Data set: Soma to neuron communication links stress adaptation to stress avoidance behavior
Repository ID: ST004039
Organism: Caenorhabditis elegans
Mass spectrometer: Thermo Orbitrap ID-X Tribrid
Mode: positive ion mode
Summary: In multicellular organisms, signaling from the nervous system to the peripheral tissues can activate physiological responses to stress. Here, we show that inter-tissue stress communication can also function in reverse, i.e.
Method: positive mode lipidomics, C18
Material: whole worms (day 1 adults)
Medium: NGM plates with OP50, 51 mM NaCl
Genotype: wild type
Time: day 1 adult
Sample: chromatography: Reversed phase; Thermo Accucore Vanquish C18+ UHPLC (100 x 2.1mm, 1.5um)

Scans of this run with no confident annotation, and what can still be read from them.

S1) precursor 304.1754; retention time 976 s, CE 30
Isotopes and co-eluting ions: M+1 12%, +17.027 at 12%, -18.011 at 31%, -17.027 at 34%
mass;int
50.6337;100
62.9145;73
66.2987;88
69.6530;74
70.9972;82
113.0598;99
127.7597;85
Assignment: Best ion formula, uncertain: C14H26NO6+. Much of the strong signal is not assigned to this ion.

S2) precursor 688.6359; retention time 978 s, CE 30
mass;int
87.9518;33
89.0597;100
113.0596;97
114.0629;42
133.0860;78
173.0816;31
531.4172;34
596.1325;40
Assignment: Best ion formula, uncertain: C41H84NO6+. What was isolated is the M+2 isotope of that ion. (p = 0.58) The spectrum may be mixed.

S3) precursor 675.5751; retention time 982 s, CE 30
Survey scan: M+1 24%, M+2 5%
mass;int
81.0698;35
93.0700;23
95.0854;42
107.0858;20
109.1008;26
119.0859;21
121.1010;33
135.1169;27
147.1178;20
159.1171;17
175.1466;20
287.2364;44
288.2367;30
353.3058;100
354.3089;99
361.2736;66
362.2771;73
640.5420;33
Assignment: Best ion formula, uncertain: C42H76NO5+. What was isolated is the M+1 isotope of that ion. (p = 0.74)

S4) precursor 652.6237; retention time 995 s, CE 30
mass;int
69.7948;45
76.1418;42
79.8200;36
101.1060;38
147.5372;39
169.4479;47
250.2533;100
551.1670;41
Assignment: Probably Cer 41:1;O3, C41H81NO4, as [M+H]+. Much of the strong signal is not assigned to this ion. The spectrum may be mixed.

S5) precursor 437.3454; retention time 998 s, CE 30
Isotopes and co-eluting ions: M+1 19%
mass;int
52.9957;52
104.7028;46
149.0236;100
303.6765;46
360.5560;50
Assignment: Composition C26H46NO4+; not identified further. What was isolated is the M+1 isotope of that ion.

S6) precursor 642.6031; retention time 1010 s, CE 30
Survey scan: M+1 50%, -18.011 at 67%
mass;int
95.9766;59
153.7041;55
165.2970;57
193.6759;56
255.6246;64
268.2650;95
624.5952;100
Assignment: Best ion formula, uncertain: C39H80NO5+. Much of the strong signal is not assigned to this ion.

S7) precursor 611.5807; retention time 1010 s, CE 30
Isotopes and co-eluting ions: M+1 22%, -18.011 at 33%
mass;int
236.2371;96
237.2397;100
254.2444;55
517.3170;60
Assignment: Composition C38H76NO4+; not identified further. What was isolated is the M+1 isotope of that ion.

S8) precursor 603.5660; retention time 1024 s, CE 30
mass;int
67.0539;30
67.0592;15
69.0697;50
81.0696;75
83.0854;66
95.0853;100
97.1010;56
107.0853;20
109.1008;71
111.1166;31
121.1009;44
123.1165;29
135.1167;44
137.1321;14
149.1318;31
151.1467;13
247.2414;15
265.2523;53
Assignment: Low-mass fragments fit 149.1318 C11H17+, 137.1321 C10H17+, 135.1167 C10H15+, 123.1165 C9H15+, 121.1009 C9H13+, 111.1166 C8H15+, 109.1008 C8H13+, 107.0853 C8H11+, 97.1010 C7H13+, 95.0853 C7H11+, 83.0854 C6H11+, 81.0696 C6H9+, 69.0697 C5H9+, 67.0539 C5H7+. Tentative formulas, best first: C35H75N2O5+, score 0.47. The spectrum may be mixed.

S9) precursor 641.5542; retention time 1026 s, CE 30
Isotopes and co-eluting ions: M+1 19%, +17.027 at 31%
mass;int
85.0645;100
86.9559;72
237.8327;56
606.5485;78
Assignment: Reads as inorganic or metal-containing ion. (p = 0.65)

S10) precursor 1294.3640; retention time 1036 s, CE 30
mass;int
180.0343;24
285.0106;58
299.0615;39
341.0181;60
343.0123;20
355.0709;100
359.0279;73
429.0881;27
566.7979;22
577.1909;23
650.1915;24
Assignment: Reads as siloxane background ion. A better scan would help confirm this. (p = 0.93) The spectrum may be mixed.

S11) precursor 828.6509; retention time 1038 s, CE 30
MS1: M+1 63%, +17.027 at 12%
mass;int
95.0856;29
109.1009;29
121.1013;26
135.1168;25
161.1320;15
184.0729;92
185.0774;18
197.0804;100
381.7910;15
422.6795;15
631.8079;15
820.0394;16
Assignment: Low-mass fragments fit 161.1320 C12H17+, 135.1168 C10H15+, 121.1013 C9H13+, 109.1009 C8H13+, 95.0856 C7H11+.

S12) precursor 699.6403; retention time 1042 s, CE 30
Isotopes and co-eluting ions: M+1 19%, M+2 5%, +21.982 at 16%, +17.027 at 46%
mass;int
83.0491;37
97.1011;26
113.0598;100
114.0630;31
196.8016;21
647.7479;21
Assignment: Low-mass fragments fit 113.0598 C6H9O2+, 97.1011 C7H13+, 83.0491 C5H7O+.

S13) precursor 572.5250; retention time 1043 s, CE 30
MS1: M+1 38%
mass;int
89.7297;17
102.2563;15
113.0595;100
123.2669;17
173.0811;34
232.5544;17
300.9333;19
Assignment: Best ion formula, uncertain: C34H70NO5+. (p = 0.78).
Peak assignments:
  113.0595 C6H9O2+
  173.0811 C8H13O4+

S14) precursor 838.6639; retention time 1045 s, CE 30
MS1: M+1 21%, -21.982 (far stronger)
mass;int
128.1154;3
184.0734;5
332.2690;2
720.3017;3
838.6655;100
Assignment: Best ion formula, uncertain: C47H94NNaO7P+. Another ion of the same compound would help confirm this. (p = 0.62)

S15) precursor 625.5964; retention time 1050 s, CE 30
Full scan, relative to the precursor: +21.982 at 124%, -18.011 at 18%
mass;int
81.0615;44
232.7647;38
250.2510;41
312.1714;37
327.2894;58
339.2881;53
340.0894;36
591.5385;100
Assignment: Best ion formula, uncertain: C39H78NO4+. What was isolated is the M+1 isotope of that ion.

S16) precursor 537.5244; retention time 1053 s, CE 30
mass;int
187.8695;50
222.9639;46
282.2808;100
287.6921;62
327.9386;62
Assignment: Reads as inorganic or metal-containing ion. (p = 0.65) The spectrum may be mixed.

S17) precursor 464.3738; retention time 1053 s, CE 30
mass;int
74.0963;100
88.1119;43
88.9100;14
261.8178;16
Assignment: Best ion formula, uncertain: C28H50NO4+. (p = 0.64) The spectrum may be mixed.
Peak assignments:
  74.0963 C4H12N+
  88.1119 C5H14N+

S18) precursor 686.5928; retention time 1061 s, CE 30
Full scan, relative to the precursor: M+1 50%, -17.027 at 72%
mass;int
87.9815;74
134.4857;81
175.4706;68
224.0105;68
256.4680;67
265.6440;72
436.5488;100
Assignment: Best ion formula, uncertain: C40H80NO7+. A better scan would help confirm this.

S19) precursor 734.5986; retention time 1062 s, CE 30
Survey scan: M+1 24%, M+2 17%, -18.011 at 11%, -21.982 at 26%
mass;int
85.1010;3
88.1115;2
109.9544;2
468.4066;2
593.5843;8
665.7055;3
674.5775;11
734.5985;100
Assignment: Precursor loses C2H4O2 to 674.5775. Low-mass fragments fit 88.1115 C5H14N+, 85.1010 C6H13+.

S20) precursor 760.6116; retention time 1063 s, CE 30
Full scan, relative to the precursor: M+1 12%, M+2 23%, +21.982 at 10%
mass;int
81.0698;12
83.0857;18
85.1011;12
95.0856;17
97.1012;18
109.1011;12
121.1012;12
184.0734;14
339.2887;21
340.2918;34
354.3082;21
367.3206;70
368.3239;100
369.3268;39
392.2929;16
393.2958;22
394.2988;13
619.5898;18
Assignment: Low-mass fragments fit 121.1012 C9H13+, 109.1011 C8H13+, 97.1012 C7H13+, 95.0856 C7H11+, 85.1011 C6H13+, 83.0857 C6H11+, 81.0698 C6H9+.

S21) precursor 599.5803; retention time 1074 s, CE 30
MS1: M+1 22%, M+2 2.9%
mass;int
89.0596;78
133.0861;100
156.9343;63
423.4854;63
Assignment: Best ion formula, uncertain: C37H76NO4+.

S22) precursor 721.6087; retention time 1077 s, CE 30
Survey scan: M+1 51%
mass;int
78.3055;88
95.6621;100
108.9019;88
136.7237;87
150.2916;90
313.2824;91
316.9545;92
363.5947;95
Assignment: Best ion formula, uncertain: C43H81N2O6+. Another ion of the same compound would help confirm this. Much of the strong signal is not assigned to this ion.

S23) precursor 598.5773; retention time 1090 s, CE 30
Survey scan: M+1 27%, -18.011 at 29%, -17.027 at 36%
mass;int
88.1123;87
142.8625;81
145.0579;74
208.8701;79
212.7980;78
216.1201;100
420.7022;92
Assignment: Best ion formula, uncertain: C37H76NO4+. A better scan would help confirm this. Much of the strong signal is not assigned to this ion.

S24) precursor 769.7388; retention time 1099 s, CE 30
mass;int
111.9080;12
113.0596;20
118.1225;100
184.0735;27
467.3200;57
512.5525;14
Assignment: Low-mass fragments fit 118.1225 C6H16NO+, 113.0596 C6H9O2+. The spectrum may be mixed.

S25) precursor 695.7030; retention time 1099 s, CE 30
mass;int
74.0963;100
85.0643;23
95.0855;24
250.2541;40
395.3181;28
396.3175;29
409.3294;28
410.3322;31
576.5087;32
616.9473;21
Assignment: Low-mass fragments fit 95.0855 C7H11+, 85.0643 C5H9O+, 74.0963 C4H12N+. The spectrum may be mixed.
